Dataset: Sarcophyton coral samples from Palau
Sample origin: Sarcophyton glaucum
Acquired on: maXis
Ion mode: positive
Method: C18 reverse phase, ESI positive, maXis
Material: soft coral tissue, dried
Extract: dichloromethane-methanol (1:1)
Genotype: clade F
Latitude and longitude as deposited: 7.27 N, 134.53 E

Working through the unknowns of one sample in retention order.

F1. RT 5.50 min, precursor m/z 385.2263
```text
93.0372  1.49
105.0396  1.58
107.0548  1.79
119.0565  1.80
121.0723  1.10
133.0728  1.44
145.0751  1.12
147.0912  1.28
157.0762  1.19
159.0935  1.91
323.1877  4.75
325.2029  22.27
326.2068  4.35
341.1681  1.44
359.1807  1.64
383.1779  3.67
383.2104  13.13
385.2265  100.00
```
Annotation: Small ions: 157.0762 C10H9N2+. No confident formula. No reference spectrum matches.

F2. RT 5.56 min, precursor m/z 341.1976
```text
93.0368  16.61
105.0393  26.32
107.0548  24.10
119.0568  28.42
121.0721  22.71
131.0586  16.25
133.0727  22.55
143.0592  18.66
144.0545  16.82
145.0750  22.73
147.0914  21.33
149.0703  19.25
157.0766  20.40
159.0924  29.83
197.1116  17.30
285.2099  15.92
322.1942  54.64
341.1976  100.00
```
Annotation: Small ions: 157.0766 C10H9N2+. No confident formula. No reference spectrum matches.

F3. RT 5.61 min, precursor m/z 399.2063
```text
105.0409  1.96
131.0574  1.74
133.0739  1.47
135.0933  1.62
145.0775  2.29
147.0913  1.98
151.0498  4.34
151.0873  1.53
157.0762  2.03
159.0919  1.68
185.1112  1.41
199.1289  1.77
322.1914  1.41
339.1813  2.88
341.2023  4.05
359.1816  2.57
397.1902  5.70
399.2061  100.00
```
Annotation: Small ions: 157.0762 C10H9N2+. No confident formula. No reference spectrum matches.
